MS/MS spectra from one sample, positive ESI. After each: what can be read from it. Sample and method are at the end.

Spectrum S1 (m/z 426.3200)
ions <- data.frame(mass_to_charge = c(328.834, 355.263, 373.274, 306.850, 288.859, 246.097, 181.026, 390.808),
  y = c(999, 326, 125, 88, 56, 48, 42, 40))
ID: Best ion formula, uncertain: C24H44NO5+. Some main peaks are unassigned, so the spectrum may be mixed. Elutes at 180 s.

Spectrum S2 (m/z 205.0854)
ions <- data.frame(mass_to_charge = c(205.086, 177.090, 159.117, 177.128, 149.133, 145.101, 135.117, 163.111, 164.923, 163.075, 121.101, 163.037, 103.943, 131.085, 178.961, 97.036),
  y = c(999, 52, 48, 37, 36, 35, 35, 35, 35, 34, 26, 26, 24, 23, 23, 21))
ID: Best ion formula, uncertain: C12H13O3+. This scan alone may not settle the call. Elutes at 205 s.

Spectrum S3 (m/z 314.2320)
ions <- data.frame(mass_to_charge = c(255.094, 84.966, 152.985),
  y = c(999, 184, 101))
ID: Best ion formula, uncertain: C17H32NO4+. This scan alone may not settle the call. Some main peaks are unassigned, so the spectrum may be mixed. Elutes at 188 s.

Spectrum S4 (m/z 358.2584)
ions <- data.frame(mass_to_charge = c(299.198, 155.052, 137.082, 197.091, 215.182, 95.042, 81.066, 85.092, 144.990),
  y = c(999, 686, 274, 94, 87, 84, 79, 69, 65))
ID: The ion is C19H36NO5+. This scan alone may not settle the call. Some main peaks are unassigned, so the spectrum may be mixed. Elutes at 191 s.

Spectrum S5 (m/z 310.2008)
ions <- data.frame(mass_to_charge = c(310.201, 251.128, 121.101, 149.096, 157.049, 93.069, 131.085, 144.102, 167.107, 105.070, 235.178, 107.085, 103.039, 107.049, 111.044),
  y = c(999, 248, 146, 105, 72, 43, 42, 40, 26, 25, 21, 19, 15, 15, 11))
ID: Best ion formula, uncertain: C17H28NO4+. Class: Fatty Acyls. Confidence 0.75. Elutes at 166 s.
Peak formulas, by exact mass: 93.069 C7H9+ | 103.039 C4H7O3+ | 105.070 C8H9+ | 107.049 C7H7O+ | 107.085 C8H11+ | 111.044 C6H7O2+ loss of C11H21NO2 | 121.101 C9H13+ loss of C8H15NO4 | 131.085 C10H11+ loss of C7H17NO4 | 144.102 C7H14NO2+ loss of C10H14O2 | 149.096 C10H13O+ loss of C7H15NO3 | 157.049 C7H9O4+ loss of C10H19N | 167.107 C10H15O2+ loss of C7H13NO2 | 251.128 C14H19O4+ loss of C3H9N | 310.201 C17H28NO4+ (precursor)

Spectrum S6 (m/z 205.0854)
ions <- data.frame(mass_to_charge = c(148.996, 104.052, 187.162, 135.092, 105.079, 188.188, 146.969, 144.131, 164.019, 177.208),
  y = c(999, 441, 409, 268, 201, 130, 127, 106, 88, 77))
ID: Best ion formula, uncertain: C12H13O3+. This scan alone may not settle the call. Some main peaks are unassigned, so the spectrum may be mixed. Elutes at 207 s.

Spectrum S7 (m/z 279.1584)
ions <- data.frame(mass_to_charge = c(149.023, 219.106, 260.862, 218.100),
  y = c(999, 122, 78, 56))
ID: Likely formula C16H22O4 ([M+H]+, ion C16H23O4+). Class: Benzene and substituted derivatives. This scan alone may not settle the call. Confidence 0.91. Elutes at 182 s.
Peak formulas, by exact mass: 149.023 C8H5O3+ loss of C8H18O
Possible structures for C16H22O4 [M+H]+ (probability): 0.30 Dibutyl phthalate, CCCCOC(=O)c1ccccc1C(=O)OCCCC | 0.10 Diisobutyl phthalate, CC(C)COC(=O)c1ccccc1C(=O)OCC(C)C | 0.07 MEHP, CCCCC(CC)COC(=O)c1ccccc1C(=O)O | 0.05 Octyl hydrogen phthalate, CCCCCCCCOC(=O)c1ccccc1C(=O)O | 0.48 other

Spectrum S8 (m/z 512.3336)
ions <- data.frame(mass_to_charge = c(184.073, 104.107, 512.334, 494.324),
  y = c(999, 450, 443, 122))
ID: Tentatively the lipid LPC 16:0;O (C24H50NO8P, [M+H]+). Confidence 0.99. Elutes at 217 s.
Peak formulas, by exact mass: 104.107 C5H14NO+ | 184.073 C5H15NO4P+ | 494.324 C24H49NO7P+ loss of H2O | 512.334 C24H51NO8P+ (precursor)

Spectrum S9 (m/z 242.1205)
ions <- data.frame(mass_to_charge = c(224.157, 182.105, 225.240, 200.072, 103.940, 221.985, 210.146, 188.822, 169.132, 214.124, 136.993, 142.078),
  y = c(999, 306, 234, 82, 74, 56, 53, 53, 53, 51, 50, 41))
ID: Best ion formula, uncertain: C12H20NO2S+. This scan alone may not settle the call. Some main peaks are unassigned, so the spectrum may be mixed. Elutes at 195 s.

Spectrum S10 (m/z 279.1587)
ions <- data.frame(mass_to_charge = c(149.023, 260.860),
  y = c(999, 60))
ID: Likely formula C16H22O4 ([M+H]+, ion C16H23O4+). Class: Benzene and substituted derivatives. Confidence 0.87. Elutes at 191 s.
Peak formulas, by exact mass: 149.023 C8H5O3+ loss of C8H18O
Possible structures for C16H22O4 [M+H]+ (probability): 0.30 Dibutyl phthalate, CCCCOC(=O)c1ccccc1C(=O)OCCCC | 0.11 MEHP, CCCCC(CC)COC(=O)c1ccccc1C(=O)O | 0.10 Diisobutyl phthalate, CC(C)COC(=O)c1ccccc1C(=O)OCC(C)C | 0.06 Octyl hydrogen phthalate, CCCCCCCCOC(=O)c1ccccc1C(=O)O | 0.43 other

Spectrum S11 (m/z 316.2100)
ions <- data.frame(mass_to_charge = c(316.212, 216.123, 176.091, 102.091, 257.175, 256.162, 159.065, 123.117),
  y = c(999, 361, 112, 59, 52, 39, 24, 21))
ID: Likely formula C16H29NO5 ([M+H]+, ion C16H30NO5+). Confidence 0.77. Elutes at 188 s.
Peak formulas, by exact mass: 102.091 C5H12NO+ | 123.117 C9H15+ loss of C7H15NO5 | 159.065 C7H11O4+ loss of C9H19NO | 176.091 C7H14NO4+ loss of C9H16O | 216.123 C10H18NO4+ loss of C6H12O | 316.212 C16H30NO5+ (precursor)
Possible structures for C16H29NO5 [M+H]+ (probability): 0.37 COC(=O)CCC(=O)OCCN1C(C)(C)CC(O)CC1(C)C | 0.17 C=C(CC(=O)OC)OOCCN1C(C)(C)CC(O)CC1(C)C | 0.46 other

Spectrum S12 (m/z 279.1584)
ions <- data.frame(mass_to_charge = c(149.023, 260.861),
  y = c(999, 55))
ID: Likely formula C16H22O4 ([M+H]+, ion C16H23O4+). Class: Benzene and substituted derivatives. Confidence 0.87. Elutes at 202 s.
Peak formulas, by exact mass: 149.023 C8H5O3+ loss of C8H18O
Possible structures for C16H22O4 [M+H]+ (probability): 0.30 Dibutyl phthalate, CCCCOC(=O)c1ccccc1C(=O)OCCCC | 0.11 MEHP, CCCCC(CC)COC(=O)c1ccccc1C(=O)O | 0.10 Diisobutyl phthalate, CC(C)COC(=O)c1ccccc1C(=O)OCC(C)C | 0.06 Octyl hydrogen phthalate, CCCCCCCCOC(=O)c1ccccc1C(=O)O | 0.43 other

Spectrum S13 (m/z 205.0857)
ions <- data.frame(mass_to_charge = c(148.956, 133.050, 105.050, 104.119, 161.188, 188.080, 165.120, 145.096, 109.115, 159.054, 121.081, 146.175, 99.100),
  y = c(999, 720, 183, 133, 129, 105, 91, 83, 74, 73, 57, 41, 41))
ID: Best ion formula, uncertain: C12H13O3+. This scan alone may not settle the call. Some main peaks are unassigned, so the spectrum may be mixed. Elutes at 196 s.

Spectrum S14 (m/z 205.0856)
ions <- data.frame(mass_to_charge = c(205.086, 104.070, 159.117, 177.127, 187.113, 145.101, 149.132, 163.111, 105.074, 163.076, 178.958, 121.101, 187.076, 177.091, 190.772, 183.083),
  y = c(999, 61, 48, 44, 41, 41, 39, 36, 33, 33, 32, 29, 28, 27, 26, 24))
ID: Best ion formula, uncertain: C12H13O3+. This scan alone may not settle the call. Elutes at 213 s.

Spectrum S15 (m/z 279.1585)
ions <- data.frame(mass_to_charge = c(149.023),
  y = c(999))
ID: Likely formula C16H22O4 ([M+H]+, ion C16H23O4+). Class: Benzene and substituted derivatives. Confidence 0.85. Elutes at 223 s.
Peak formulas, by exact mass: 149.023 C8H5O3+ loss of C8H18O
Possible structures for C16H22O4 [M+H]+ (probability): 0.30 Dibutyl phthalate, CCCCOC(=O)c1ccccc1C(=O)OCCCC | 0.07 Octyl hydrogen phthalate, CCCCCCCCOC(=O)c1ccccc1C(=O)O | 0.06 Diisobutyl phthalate, CC(C)COC(=O)c1ccccc1C(=O)OCC(C)C | 0.57 other

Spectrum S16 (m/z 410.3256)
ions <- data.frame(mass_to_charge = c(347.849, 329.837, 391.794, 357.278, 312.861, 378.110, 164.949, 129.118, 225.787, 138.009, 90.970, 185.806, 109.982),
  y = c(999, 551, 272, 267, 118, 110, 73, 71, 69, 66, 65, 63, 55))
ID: Best ion formula, uncertain: C24H44NO4+. This scan alone may not settle the call. Elutes at 224 s.

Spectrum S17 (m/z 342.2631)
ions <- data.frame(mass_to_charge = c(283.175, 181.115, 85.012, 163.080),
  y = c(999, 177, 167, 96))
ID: Best ion formula, uncertain: C19H36NO4+. This scan alone may not settle the call. Some main peaks are unassigned, so the spectrum may be mixed. Elutes at 221 s.

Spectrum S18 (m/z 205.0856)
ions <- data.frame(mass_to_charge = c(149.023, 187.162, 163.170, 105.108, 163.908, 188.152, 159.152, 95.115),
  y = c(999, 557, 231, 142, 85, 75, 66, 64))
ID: The ion is C12H13O3+. This scan alone may not settle the call. Confidence 0.91. Elutes at 214 s.
Peak formulas, by exact mass: 149.023 C8H5O3+ loss of C4H8
Possible structures for C12H14O4 [M+H-H2O]+ (probability): 0.11 Diethyl phthalate, CCOC(=O)c1ccccc1C(=O)OCC | 0.89 other

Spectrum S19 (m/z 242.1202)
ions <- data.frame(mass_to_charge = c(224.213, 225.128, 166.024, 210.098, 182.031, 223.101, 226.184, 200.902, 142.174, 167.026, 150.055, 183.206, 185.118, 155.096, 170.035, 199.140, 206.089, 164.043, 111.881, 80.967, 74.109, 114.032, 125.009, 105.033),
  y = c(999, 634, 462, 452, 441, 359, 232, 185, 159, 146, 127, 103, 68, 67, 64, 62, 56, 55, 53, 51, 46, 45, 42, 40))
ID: Best ion formula, uncertain: C12H20NO2S+. This scan alone may not settle the call. Some main peaks are unassigned, so the spectrum may be mixed. Elutes at 186 s.

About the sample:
Species: Homo sapiens
Acquired on: LTQ Velos ETD
Study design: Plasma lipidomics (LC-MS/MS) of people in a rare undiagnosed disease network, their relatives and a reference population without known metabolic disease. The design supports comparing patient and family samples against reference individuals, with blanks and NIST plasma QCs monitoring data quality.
Material: blood plasma
Clinical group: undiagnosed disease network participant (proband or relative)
Method: LC-MS/MS lipidomics positive mode
Data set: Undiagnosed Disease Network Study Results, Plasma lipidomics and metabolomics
